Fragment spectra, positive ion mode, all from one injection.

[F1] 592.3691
85.0658 | 19
97.1001 | 100 = C7H13+
107.0832 | 16
125.0948 | 68 = C8H13O+
171.1016 | 25 = C9H15O3+
189.1092 | 30
227.1273 | 99 = C12H19O4+
229.1398 | 24
245.1420 | 49 = C15H19NO2+•
275.1707 | 18
293.2130 | 18 = C21H27N+•
369.2286 | 50 = C20H33O6+
387.2406 | 90
388.2537 | 21
415.2328 | 48 = C21H35O8+
416.2022 | 26 = C20H32O9+•
425.1926 | 19
539.3210 | 61 = C29H47O9+ (2 H2O + NH3 lost)
540.3158 | 28 = C28H46NO9+ (CH8O2 lost)
557.3407 | 52
558.3331 | 18
589.4069 | 18
-> The ion is C29H54NO11+. A better scan would help confirm this. Confidence 0.91. Elutes at 4.4 min.

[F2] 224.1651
83.0878 | 3
87.0432 | 7 = C4H7O2+
94.0651 | 2 = C6H8N+
97.9679 | 2
108.0811 | 2 = C7H10N+
109.1032 | 2
118.0646 | 5 = C8H8N+
133.1006 | 2 = C10H13+ (C3H9NO2 lost)
136.0753 | 34 = C8H10NO+ (C5H12O lost)
137.0791 | 6
138.1257 | 6
141.9554 | 2
143.1071 | 4 = C8H15O2+ (C5H7N lost)
149.0192 | 3
151.0755 | 3 = C9H11O2+ (C4H11N lost)
161.0637 | 2
161.9481 | 3
167.0256 | 2
193.8616 | 4
206.1548 | 28 = C13H20NO+ (H2O lost)
207.1609 | 4
224.1656 | 100 = C13H22NO2+ precursor
-> C13H22NO2+; most likely C13H21NO2 as [M+H]+. No structure assigned. Confidence 0.81. Elutes at 4.4 min.

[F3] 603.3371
83.0844 | 7 = C6H11+
97.1001 | 34 = C7H13+
98.1040 | 9
107.0854 | 13 = C8H11+
125.0957 | 66 = C8H13O+
126.0994 | 8
153.0916 | 27 = C9H13O2+
171.1012 | 21 = C9H15O3+
189.1129 | 27 = C9H17O4+
227.1282 | 99 = C12H19O4+
228.1306 | 11
245.1394 | 11 = C12H21O5+
379.2095 | 11 = C21H31O6+
397.2217 | 61 = C21H33O7+
398.2268 | 15
415.2330 | 100 = C21H35O8+
416.2369 | 21
549.3049 | 10 = C30H45O9+ (3 H2O lost)
567.3221 | 21
568.3233 | 12 = C30H48O10+•
585.3304 | 36
586.3282 | 8
-> Tentative composition C30H51O12+. Elutes at 4.4 min.

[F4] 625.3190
97.0996 | 4
125.0965 | 4 = C8H13O+
135.0779 | 1 = C7H12NaO+
147.1161 | 1 = C11H15+
153.0944 | 1
171.1021 | 1 = C9H15O3+
189.1115 | 3 = C9H17O4+
193.0907 | 1
211.0956 | 7 = C11H15O4+
227.1276 | 9 = C12H19O4+
228.1347 | 2
229.1313 | 1
243.0588 | 1
247.1053 | 1
288.1696 | 1
417.2340 | 1 = C17H37O11+
437.2125 | 11 = C21H34NaO8+
438.2193 | 3 = C21H35NaO8+•
439.2188 | 1
622.0281 | 3
623.3424 | 2
625.3184 | 100 = C30H50NaO12+ precursor
-> Tentative composition C30H50NaO12+. Elutes at 4.4 min.

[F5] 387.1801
91.0537 | 16 = C7H7+
93.0702 | 28 = C7H9+
95.0465 | 7
110.0550 | 7
110.8646 | 7
113.0595 | 9 = C6H9O2+
119.0485 | 100 = C8H7O+
120.0533 | 7
121.0984 | 7
123.9832 | 8
131.0717 | 14
134.0966 | 7
138.0542 | 7
167.0009 | 8
189.1111 | 9 = C9H17O4+
259.1672 | 7 = C17H23O2+
277.2178 | 15
293.2097 | 23
320.1621 | 7
369.2301 | 9
369.3077 | 14
385.1622 | 11
-> Tentative composition C22H27O6+. Confidence 0.82. Elutes at 4.5 min.
Structure candidates for C22H26O6 [M+H]+, most likely first: 0.21 O=C(Cc1ccccc1)c1ccc2c(c1)OCCOCCOCCOCCO2 | 0.79 not listed

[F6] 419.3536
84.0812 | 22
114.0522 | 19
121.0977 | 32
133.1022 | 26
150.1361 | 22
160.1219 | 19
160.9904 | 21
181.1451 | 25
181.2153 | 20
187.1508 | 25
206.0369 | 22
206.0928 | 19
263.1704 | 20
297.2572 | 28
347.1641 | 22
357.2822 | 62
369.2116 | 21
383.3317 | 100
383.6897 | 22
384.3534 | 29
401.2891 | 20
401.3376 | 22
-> Losses from the precursor: 2 H2O to 383.3317. By mass alone: 84.0812 C5H10N+. Elutes at 4.5 min.

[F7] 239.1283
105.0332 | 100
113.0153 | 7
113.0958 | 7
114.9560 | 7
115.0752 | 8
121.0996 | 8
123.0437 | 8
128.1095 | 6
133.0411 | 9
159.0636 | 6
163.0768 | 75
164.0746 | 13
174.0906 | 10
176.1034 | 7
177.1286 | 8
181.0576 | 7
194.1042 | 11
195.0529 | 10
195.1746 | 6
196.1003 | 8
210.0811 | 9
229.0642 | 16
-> C13H19O4+; most likely C13H18O4 as [M+H]+. No structure assigned. Elutes at 4.6 min.

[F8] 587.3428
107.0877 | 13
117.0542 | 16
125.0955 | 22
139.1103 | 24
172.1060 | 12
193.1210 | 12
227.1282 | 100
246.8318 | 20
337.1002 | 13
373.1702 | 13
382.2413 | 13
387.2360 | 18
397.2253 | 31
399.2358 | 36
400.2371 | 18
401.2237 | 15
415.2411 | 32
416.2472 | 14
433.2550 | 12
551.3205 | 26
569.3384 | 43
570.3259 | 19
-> Tentative composition C30H51O11+. A better scan would help confirm this. Elutes at 4.9 min.

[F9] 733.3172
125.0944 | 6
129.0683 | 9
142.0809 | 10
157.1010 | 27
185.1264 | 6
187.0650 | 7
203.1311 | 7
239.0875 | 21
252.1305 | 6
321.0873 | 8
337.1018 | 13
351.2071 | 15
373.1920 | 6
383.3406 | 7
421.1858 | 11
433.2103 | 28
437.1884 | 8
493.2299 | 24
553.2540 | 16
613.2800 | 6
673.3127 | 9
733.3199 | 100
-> Losses from the precursor: C6H12O6 to 553.2540. By mass alone: 157.1010 C12H13+. Elutes at 4.9 min.

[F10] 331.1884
77.0043 | 3
91.0528 | 3
95.0484 | 3
105.0324 | 30 = C7H5O+
119.0508 | 10
125.0953 | 3
127.0745 | 4 = C7H11O2+
132.9748 | 2
149.0144 | 5
149.0600 | 100 = C9H9O2+
150.0630 | 7
163.0776 | 8
164.1100 | 3
188.0303 | 2
195.1052 | 3
198.1316 | 3
205.0694 | 3
226.1732 | 3
231.0552 | 3
289.1521 | 4
291.6975 | 3
331.1896 | 32 = C18H28NaO4+ precursor
-> Tentative composition C18H28NaO4+. A better scan would help confirm this. Confidence 0.81. Elutes at 5.1 min.

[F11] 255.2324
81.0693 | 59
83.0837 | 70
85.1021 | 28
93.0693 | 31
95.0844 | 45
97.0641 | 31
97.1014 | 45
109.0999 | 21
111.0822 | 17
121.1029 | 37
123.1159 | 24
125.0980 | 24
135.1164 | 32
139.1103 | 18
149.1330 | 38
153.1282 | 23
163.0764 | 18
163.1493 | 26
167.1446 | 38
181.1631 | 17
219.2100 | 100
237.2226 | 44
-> The ion is C16H31O2+. A better scan would help confirm this. Elutes at 5.1 min.

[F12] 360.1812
77.0370 | 3
105.0328 | 62 = C7H5O+
106.0376 | 3
160.9915 | 3
163.0757 | 100 = C10H11O2+
164.0782 | 11
-> Likely Di(propylene glycol) dibenzoate, CC(COCC(C)OC(=O)c1ccccc1)OC(=O)c1ccccc1 or a close isomer (C20H22O5, [M+NH4]+). Class: Benzene and substituted derivatives. Confidence 0.83. Elutes at 5.2 min.
Structure candidates for C20H22O5 [M+NH4]+, most likely first: 0.31 Di(propylene glycol) dibenzoate, CC(COCC(C)OC(=O)c1ccccc1)OC(=O)c1ccccc1 | 0.14 2-(2-benzoyloxypropoxy)propyl benzoate, CC(COC(=O)c1ccccc1)OCC(C)OC(=O)c1ccccc1 | 0.06 2-(1-benzoyloxypropan-2-yloxy)propyl benzoate, CC(COC(=O)c1ccccc1)OC(C)COC(=O)c1ccccc1 | 0.04 3-(3-benzoyloxypropoxy)propyl benzoate, O=C(OCCCOCCCOC(=O)c1ccccc1)c1ccccc1 | 0.45 not listed

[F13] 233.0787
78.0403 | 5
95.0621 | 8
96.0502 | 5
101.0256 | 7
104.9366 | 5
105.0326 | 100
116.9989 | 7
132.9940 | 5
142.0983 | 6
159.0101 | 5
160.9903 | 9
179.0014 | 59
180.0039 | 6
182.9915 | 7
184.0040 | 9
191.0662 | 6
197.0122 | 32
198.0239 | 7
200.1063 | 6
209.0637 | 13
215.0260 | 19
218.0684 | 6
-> Tentative composition C11H14NaO4+. A better scan would help confirm this. Elutes at 5.3 min.

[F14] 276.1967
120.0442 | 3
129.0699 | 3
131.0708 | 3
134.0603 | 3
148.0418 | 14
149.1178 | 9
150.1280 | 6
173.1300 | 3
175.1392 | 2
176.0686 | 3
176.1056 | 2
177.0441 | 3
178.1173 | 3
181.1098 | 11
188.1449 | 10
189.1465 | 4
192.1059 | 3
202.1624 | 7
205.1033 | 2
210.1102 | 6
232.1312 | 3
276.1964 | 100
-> Tentative composition C17H26NO2+. Elutes at 5.8 min.

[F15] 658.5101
85.1012 | 18 = C6H13+
87.0436 | 9 = C4H7O2+
89.0587 | 100 = C4H9O2+
117.0916 | 13 = C6H13O2+
133.0866 | 69 = C6H13O3+
161.1196 | 7
177.1131 | 38
183.2118 | 12
221.1378 | 18 = C10H21O5+
222.1552 | 5
265.1646 | 9 = C12H25O6+
271.2636 | 8 = C17H35O2+
283.1757 | 7 = C12H27O7+
309.1942 | 5
315.2896 | 7 = C19H39O3+
355.2789 | 10
459.2824 | 24
460.2927 | 9
597.4583 | 5 = C31H65O10+ (C2H7NO lost)
641.4836 | 42 = C33H69O11+ (NH3 lost)
642.4869 | 19
658.5093 | 65 = C33H72NO11+ precursor
-> [M+NH4]+ of C33H68O11; a weak lead is C13-Alcohol-10-ethoxylate, CCCCCCCCCCCCCOCCOCCOCCOCCOCCOCCOCCOCCOCCOCCO or something close to it. Class: Organooxygen compounds. Confidence 0.52. Elutes at 6.2 min.
Structure candidates for C33H68O11 [M+NH4]+, most likely first: 0.40 C13-Alcohol-10-ethoxylate, CCCCCCCCCCCCCOCCOCCOCCOCCOCCOCCOCCOCCOCCOCCO | 0.07 CC(C)CCCCCCCCCCOCCOCCOCCOCCOCCOCCOCCOCCOCCOCCO | 0.53 not listed

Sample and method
Source: Homo sapiens
Instrument: maXis
Clinical group: vaginal birth
Treatment: antibiotic use within <1 week
Material: stool
Extract: 90% EtOH
Study: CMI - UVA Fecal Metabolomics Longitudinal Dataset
Tags: CMI, GNPS, Fecal, Metabolomics
